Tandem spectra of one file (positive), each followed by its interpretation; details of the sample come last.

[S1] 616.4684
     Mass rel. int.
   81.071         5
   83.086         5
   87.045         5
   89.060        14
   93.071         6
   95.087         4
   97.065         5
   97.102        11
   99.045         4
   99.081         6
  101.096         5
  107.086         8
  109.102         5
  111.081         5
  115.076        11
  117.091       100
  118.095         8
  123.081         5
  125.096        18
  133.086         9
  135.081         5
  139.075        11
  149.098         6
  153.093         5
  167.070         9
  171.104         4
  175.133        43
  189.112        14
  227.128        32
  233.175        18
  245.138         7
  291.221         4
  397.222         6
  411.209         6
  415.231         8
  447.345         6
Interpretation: Ranked ion formulas (unconfirmed): C34H67NO6P+ 0.52; C36H62N3O5+ 0.29. If right, neutral C34H66NO6P, [M+H]+. If C34H67NO6P+: peaks explained: 175.133 C9H19O3+, 167.070 C9H11O3+, 139.075 C8H11O2+, 135.081 C9H11O+, 125.096 C8H13O+, 123.081 C8H11O+, 117.091 C6H13O2+, 115.076 C6H11O2+, 111.081 C7H11O+, 109.102 C8H13+, 107.086 C8H11+, 101.096 C6H13O+, 99.081 C6H11O+, 97.102 C7H13+, 97.065 C6H9O+, 93.071 C7H9+, 87.045 C4H7O2+, 83.086 C6H11+, 81.071 C6H9+. RT 269 s.

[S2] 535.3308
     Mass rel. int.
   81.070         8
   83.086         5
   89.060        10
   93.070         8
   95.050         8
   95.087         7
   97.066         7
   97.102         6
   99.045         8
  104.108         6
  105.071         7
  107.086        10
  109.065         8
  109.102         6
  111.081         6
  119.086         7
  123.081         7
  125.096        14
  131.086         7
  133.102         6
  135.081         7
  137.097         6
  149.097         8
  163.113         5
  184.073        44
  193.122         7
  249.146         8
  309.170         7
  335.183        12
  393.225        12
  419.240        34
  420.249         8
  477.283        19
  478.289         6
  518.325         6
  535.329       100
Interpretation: Low-mass fragments fit 135.081 C9H11O+, 131.086 C10H11+, 125.096 C8H13O+, 123.081 C8H11O+, 119.086 C9H11+, 109.102 C8H13+, 109.065 C7H9O+, 107.086 C8H11+, 99.045 C5H7O2+, 95.050 C6H7O+, 93.070 C7H9+, 89.060 C4H9O2+, 83.086 C6H11+, 81.070 C6H9+. RT 256 s.

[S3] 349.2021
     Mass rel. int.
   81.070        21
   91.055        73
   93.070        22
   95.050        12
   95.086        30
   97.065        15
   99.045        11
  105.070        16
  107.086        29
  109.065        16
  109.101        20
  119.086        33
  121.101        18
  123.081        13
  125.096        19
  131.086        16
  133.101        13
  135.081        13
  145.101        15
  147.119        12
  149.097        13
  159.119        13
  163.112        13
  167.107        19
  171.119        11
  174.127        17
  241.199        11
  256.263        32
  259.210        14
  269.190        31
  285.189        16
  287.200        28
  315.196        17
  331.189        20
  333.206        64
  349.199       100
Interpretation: Ranked ion formulas (unconfirmed): C20H29O5+ 0.71; C21H25N4O+ 0.29. If C20H29O5+: fragment formulas: 331.189 C20H27O4+, 287.200 C19H27O2+, 269.190 C19H25O+, 167.107 C10H15O2+, 163.112 C11H15O+, 149.097 C10H13O+, 145.101 C11H13+, 135.081 C9H11O+, 131.086 C10H11+, 125.096 C8H13O+, 123.081 C8H11O+, 121.101 C9H13+, 119.086 C9H11+, 109.101 C8H13+, 109.065 C7H9O+, 107.086 C8H11+, 105.070 C8H9+, 97.065 C6H9O+, 95.086 C7H11+, 93.070 C7H9+, 91.055 C7H7+, 81.070 C6H9+. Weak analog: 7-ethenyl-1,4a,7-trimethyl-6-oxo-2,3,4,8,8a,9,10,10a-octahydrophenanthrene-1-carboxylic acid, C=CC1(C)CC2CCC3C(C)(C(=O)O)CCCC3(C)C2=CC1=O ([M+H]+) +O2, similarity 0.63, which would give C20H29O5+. RT 270 s.

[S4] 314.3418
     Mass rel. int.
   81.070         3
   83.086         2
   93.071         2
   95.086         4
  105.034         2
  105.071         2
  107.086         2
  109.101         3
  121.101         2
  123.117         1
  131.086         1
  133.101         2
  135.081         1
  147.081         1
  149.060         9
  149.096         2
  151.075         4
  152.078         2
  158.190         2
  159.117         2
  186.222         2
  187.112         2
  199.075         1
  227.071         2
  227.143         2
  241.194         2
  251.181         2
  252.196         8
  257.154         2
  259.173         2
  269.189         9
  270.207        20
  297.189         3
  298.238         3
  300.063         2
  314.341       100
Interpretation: Low-mass fragments fit 158.190 C10H24N+, 109.101 C8H13+, 107.086 C8H11+, 105.071 C8H9+, 95.086 C7H11+, 93.071 C7H9+, 83.086 C6H11+, 81.070 C6H9+. RT 275 s.

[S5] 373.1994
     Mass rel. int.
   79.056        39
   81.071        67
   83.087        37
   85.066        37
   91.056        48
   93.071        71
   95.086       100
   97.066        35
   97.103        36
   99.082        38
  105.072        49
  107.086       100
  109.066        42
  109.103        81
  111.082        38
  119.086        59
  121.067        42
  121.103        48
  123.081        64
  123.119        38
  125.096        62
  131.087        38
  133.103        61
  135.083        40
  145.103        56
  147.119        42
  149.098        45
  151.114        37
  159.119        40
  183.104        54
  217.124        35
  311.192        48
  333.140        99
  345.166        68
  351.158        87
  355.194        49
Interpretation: Low-mass fragments fit 125.096 C8H13O+, 123.081 C8H11O+, 119.086 C9H11+, 107.086 C8H11+, 95.086 C7H11+. RT 274 s.

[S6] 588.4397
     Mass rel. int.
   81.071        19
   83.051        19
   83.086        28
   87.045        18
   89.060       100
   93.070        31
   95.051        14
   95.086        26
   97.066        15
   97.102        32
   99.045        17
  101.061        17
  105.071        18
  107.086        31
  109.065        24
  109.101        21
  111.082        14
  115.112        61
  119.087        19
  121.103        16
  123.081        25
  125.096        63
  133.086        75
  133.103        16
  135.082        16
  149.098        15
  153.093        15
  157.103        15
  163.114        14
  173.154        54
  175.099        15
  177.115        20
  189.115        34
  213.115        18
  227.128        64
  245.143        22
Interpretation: Low-mass fragments fit 125.096 C8H13O+, 123.081 C8H11O+, 115.112 C7H15O+, 109.101 C8H13+, 109.065 C7H9O+, 107.086 C8H11+, 97.102 C7H13+, 95.086 C7H11+, 93.070 C7H9+, 89.060 C4H9O2+, 83.086 C6H11+. RT 271 s.

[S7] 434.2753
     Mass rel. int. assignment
   81.070        12   C6H9+
   83.086        13  C6H11+
   85.066         6  C5H9O+
   93.071         9   C7H9+
   95.086        12  C7H11+
   97.102        27  C7H13+
   99.045         7 C5H7O2+
  105.070         7   C8H9+
  107.086        17  C8H11+
  109.102        56  C8H13+
  110.105         6
  111.081         7 C7H11O+
  119.086        10  C9H11+
  121.101         7  C9H13+
  123.081         6 C8H11O+
  125.096        51 C8H13O+
  133.101         6
  135.081        10 C9H11O+
  137.096         7 C9H13O+
  153.091         6 C9H13O2+
  155.107        11 C9H15O2+
  171.103         9 C9H15O3+
  173.118        24 C9H17O3+
  189.112        58 C9H17O4+
  190.117         6
  227.128       100 C12H19O4+
  228.131        16
  229.143        73 C12H21O4+
  230.146        11
  245.138        72 C12H21O5+
  246.141        12
  319.188         7
  321.146         6
  335.181         6
  399.238        76 C21H35O7+
  400.242        25
Interpretation: Likely formula C21H36O8 ([M+NH4]+, ion C21H40NO8+). Estimated probability 0.99. RT 258 s.

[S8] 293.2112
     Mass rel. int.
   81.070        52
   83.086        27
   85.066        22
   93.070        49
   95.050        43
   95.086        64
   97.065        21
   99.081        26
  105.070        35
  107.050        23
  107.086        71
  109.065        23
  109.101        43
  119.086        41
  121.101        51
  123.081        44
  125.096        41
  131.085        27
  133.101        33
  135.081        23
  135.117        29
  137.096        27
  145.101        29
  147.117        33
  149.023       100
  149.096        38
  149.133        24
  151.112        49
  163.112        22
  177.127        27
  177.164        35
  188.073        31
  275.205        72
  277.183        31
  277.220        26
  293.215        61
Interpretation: Low-mass fragments fit 149.133 C11H17+, 147.117 C11H15+, 145.101 C11H13+, 137.096 C9H13O+, 135.117 C10H15+, 135.081 C9H11O+, 131.085 C10H11+, 125.096 C8H13O+, 123.081 C8H11O+, 121.101 C9H13+, 119.086 C9H11+, 109.101 C8H13+, 109.065 C7H9O+, 107.086 C8H11+, 107.050 C7H7O+, 105.070 C8H9+, 99.081 C6H11O+, 97.065 C6H9O+, 95.086 C7H11+, 95.050 C6H7O+, 93.070 C7H9+, 83.086 C6H11+, 81.070 C6H9+. RT 274 s.

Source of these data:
Source given for the study: environmental samples
Acquired on: Q Exactive
Preparation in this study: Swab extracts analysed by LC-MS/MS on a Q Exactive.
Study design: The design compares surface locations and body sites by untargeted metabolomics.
Area: Driver
Material: car surface swab
Study: MS Human habitat Group 3
Keywords: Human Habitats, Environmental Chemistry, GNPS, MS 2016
